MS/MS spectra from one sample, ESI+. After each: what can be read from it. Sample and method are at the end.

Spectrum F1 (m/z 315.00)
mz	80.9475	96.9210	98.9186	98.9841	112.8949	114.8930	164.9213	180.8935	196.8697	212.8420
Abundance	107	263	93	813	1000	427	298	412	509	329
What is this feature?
Likely inorganic or metal-containing ion. RT = 0.7 min

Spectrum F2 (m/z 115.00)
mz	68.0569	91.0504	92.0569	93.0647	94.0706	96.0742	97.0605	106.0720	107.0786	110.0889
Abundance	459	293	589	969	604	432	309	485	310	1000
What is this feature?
Likely inorganic or metal-containing ion. A better scan would help confirm this. RT = 0.7 min

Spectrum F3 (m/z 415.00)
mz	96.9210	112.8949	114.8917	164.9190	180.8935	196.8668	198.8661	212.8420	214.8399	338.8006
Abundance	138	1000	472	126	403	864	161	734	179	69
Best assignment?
Likely inorganic or metal-containing ion. RT = 0.7 min

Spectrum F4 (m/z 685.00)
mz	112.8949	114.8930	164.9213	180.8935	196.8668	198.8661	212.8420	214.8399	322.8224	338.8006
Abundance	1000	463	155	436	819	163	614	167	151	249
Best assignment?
Likely inorganic or metal-containing ion. RT = 0.7 min

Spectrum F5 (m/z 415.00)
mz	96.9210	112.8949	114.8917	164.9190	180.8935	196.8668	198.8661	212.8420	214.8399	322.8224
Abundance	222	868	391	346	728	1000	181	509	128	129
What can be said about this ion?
Likely inorganic or metal-containing ion. RT = 0.7 min

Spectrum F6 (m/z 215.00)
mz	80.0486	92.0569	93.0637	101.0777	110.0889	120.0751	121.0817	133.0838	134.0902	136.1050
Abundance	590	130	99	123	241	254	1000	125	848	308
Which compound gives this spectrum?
Likely inorganic or metal-containing ion. A better scan would help confirm this. RT = 0.7 min

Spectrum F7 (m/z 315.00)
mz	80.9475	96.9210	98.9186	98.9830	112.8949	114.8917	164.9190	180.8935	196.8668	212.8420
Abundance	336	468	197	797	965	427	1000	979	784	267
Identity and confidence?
Likely inorganic or metal-containing ion. RT = 0.7 min

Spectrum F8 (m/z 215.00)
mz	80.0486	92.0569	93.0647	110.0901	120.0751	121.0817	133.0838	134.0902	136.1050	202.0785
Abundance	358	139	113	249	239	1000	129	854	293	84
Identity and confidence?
Likely inorganic or metal-containing ion. A better scan would help confirm this. RT = 0.7 min

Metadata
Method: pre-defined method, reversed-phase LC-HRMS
Run type: blank
